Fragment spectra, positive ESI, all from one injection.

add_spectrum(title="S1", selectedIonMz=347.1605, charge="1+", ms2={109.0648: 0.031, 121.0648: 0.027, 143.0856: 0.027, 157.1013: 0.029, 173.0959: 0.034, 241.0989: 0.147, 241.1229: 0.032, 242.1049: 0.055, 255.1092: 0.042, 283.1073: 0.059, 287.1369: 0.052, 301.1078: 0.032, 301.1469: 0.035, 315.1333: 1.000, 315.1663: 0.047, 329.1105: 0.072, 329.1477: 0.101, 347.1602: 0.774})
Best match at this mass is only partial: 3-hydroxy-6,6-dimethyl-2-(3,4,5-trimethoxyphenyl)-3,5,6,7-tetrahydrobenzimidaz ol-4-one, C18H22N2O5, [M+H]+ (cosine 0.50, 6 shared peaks). Retention 227 s.

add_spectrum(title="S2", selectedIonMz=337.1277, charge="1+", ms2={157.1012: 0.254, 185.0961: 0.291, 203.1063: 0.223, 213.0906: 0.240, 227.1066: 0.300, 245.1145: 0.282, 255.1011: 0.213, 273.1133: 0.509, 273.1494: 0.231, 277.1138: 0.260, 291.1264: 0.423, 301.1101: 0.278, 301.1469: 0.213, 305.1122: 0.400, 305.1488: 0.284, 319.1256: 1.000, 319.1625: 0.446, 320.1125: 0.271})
Not annotated. Retention 226 s.

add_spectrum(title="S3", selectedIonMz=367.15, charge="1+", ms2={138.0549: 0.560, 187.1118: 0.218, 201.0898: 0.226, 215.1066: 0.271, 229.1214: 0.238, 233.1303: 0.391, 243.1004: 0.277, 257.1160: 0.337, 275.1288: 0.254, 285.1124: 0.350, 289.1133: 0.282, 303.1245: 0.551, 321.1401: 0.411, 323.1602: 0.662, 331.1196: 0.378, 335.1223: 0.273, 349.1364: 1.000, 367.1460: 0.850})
Small ions: 138.0549 C7H8NO2+. Retention 228 s.

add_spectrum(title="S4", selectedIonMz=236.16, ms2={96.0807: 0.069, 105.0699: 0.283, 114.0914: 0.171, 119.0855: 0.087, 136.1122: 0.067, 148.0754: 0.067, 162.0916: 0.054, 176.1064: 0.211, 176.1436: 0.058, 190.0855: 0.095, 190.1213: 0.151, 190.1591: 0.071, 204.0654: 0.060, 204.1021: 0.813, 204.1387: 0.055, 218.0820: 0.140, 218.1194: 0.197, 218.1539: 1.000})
Small ions: 114.0914 C6H12NO+. Retention 233 s.

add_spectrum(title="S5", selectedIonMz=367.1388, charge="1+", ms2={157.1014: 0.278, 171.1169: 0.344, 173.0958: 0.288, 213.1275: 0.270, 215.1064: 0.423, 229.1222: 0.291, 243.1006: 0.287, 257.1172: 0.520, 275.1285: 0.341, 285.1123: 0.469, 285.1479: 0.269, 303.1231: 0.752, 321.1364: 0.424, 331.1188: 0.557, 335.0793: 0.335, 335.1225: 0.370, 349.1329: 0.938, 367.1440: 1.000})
Small ions: 171.1169 C13H15+. Retention 246 s.

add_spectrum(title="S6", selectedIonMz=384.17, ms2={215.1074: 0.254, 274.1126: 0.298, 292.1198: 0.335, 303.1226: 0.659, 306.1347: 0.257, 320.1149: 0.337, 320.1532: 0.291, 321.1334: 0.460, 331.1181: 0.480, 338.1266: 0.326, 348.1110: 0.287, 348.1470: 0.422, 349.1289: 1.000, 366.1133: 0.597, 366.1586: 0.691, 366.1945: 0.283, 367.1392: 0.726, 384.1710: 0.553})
Likely metal adduct ion. This scan alone may not settle the call. Estimated probability 0.72. Retention 246 s.

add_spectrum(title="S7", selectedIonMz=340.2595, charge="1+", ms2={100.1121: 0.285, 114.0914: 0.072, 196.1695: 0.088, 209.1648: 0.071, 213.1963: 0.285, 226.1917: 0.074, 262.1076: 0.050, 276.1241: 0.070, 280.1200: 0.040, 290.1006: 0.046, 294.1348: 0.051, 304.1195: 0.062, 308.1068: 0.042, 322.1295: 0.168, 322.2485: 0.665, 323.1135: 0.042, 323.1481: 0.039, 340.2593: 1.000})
Small ions: 114.0914 C6H12NO+, 100.1121 C6H14N+. Retention 237 s.

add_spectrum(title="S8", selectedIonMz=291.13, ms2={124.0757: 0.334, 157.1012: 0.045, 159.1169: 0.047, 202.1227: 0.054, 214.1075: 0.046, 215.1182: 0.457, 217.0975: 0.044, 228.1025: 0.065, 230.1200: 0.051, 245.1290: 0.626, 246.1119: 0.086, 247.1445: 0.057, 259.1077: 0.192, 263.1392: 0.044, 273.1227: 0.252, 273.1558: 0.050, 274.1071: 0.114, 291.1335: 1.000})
Small ions: 124.0757 C7H10NO+. Retention 235 s.

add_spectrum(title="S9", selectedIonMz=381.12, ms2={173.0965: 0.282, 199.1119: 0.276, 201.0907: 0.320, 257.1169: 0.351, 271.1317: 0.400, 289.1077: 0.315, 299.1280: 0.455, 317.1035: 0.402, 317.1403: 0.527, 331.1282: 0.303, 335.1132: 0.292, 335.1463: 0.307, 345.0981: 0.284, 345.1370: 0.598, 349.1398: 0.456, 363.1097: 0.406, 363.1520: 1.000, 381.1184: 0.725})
Not annotated. Retention 234 s.

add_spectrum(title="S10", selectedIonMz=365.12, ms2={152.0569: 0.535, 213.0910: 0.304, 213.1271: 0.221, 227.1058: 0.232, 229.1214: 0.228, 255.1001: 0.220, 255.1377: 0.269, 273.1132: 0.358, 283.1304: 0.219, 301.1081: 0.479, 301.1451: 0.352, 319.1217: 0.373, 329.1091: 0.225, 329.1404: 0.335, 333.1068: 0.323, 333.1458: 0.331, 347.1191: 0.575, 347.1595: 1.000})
Reads as calcium adduct ion (CaC16H25N2O3S+). Estimated probability 0.71. Retention 230 s.

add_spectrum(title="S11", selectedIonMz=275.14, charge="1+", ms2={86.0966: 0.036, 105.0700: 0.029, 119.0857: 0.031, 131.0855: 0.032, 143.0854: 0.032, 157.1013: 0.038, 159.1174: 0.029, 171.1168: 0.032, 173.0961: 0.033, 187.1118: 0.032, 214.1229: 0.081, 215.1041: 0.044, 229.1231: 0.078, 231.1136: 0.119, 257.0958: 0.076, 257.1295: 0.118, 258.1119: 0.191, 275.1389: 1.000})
Reads as calcium adduct ion (CaC11H25NO4+). Estimated probability 0.55. Retention 231 s.

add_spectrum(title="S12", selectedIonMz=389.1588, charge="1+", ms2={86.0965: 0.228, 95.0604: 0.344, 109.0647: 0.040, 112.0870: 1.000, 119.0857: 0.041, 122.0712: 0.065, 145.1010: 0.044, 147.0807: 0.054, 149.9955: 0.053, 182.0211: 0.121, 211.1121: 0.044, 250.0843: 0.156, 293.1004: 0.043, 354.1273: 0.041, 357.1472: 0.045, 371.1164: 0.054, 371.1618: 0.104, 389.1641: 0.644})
Small ions: 122.0712 C6H8N3+, 112.0870 C5H10N3+, 95.0604 C5H7N2+, 86.0965 C5H12N+. Often a marker: 86.0965 (leucine or isoleucine immonium); isomers are possible. Retention 228 s.

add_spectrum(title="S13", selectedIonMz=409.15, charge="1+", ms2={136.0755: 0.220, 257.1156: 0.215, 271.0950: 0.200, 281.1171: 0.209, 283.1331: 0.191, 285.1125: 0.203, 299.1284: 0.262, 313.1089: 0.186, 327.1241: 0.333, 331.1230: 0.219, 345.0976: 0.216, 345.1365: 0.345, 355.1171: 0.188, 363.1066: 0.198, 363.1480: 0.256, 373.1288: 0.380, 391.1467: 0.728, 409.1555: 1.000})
Unknown. Retention 226 s.

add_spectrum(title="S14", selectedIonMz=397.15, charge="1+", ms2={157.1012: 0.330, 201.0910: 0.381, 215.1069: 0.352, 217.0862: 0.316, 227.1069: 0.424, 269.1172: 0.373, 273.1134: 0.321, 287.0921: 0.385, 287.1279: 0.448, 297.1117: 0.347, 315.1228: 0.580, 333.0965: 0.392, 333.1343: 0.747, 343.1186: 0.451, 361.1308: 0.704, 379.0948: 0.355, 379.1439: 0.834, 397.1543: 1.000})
No annotation. Retention 230 s.

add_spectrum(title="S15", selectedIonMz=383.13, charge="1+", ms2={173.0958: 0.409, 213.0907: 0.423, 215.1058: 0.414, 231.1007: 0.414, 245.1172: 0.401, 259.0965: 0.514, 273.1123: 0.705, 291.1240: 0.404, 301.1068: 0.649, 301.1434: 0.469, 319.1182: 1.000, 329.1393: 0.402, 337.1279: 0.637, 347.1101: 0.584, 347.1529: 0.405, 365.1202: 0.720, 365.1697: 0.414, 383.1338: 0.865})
Reads as calcium adduct ion (CaC18H28O4Cl+). Estimated probability 0.62. Retention 244 s.

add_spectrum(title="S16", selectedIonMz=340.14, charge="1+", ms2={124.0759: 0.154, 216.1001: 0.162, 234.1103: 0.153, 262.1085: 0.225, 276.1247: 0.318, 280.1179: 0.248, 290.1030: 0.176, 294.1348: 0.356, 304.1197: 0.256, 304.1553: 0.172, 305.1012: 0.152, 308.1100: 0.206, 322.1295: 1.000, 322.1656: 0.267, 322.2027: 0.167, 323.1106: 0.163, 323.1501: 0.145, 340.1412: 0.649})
Small ions: 124.0759 C7H10NO+. Retention 240 s.

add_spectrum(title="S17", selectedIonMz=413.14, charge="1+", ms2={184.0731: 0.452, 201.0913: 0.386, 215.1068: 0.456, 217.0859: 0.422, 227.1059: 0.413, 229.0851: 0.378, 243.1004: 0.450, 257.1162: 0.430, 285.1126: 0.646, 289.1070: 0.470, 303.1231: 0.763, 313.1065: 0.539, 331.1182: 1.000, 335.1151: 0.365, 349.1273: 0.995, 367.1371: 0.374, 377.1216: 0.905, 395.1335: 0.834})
Reads as calcium adduct ion (CaC14H31NO8S+). This scan alone may not settle the call. Estimated probability 0.84. Retention 235 s.

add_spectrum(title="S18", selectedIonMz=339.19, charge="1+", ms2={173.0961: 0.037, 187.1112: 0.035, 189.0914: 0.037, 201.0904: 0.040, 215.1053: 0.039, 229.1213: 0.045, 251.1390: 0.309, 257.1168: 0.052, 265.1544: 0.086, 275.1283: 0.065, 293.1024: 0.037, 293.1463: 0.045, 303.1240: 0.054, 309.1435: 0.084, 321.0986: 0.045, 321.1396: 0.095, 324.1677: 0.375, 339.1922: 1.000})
No confident match or formula. Retention 244 s.

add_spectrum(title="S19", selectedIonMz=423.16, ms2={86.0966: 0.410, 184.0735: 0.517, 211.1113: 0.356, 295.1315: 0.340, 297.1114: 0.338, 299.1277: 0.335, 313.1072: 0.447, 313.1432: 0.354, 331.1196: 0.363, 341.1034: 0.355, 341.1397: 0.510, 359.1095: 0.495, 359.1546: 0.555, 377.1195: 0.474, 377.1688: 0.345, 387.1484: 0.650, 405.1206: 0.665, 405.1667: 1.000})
Likely metal adduct ion. Estimated probability 0.56. Retention 243 s.

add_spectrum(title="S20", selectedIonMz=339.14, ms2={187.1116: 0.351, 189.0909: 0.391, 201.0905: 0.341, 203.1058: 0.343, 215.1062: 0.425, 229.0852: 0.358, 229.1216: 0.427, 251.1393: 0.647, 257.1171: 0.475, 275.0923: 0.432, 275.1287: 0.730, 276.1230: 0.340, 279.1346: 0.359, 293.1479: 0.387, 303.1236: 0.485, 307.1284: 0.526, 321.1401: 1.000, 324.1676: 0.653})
No annotation. Retention 241 s.

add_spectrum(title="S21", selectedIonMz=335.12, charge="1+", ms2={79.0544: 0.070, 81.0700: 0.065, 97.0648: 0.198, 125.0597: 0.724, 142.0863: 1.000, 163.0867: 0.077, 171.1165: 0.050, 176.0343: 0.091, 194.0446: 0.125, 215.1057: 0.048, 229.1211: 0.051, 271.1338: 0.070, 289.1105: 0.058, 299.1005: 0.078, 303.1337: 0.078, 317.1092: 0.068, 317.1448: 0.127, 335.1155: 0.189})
Small ions: 142.0863 C7H12NO2+, 125.0597 C7H9O2+, 97.0648 C6H9O+, 81.0700 C6H9+, 79.0544 C6H7+. Retention 245 s.

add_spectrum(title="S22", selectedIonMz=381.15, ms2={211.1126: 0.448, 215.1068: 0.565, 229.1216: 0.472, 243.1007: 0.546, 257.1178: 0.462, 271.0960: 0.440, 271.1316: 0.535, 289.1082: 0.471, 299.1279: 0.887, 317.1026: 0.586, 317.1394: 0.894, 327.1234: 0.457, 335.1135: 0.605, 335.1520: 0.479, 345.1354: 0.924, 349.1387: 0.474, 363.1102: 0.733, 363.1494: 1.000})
Reads as calcium adduct ion (CaC14H31NO6S+). Estimated probability 0.53. Retention 245 s.

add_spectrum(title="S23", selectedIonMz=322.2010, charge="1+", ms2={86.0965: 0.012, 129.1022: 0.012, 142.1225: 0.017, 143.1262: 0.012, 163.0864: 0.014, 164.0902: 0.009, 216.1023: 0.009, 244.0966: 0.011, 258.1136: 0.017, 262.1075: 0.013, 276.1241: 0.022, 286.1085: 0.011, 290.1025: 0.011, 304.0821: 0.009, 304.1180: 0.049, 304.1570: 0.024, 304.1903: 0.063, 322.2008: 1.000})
Small ions: 142.1225 C8H16NO+, 129.1022 C6H13N2O+, 86.0965 C5H12N+. Often a marker: 86.0965 (leucine or isoleucine immonium); isomers are possible. Retention 240 s.

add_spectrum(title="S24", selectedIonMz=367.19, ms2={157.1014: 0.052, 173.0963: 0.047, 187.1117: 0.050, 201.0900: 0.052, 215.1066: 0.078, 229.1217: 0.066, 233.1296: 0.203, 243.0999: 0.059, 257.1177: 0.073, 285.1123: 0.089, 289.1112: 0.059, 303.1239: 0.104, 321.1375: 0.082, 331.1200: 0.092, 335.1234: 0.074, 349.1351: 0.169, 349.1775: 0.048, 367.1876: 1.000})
Unknown. Retention 230 s.

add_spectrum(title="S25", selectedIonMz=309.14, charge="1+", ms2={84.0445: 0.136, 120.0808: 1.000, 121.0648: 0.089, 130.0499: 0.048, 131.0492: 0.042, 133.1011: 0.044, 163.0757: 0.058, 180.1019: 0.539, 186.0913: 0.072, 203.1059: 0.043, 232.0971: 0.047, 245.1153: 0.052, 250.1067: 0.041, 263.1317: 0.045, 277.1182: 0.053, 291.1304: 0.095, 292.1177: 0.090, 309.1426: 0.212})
Small ions: 120.0808 C8H10N+, 84.0445 C4H6NO+. Often a marker: 120.0808 (phenylalanine immonium); isomers are possible. Retention 247 s.

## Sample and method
Source given for the study: environmental samples
Mass spectrometer: Q Exactive
Study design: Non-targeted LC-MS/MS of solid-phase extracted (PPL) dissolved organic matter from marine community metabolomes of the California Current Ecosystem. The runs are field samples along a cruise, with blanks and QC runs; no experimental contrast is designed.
This injection: latitude and longitude as deposited: 34.85 N, 121.60 W; material: seawater dissolved organic matter; extract: PPL solid-phase extraction, methanol elution; method: C18 reverse phase, positive ESI, Q Exactive
Title: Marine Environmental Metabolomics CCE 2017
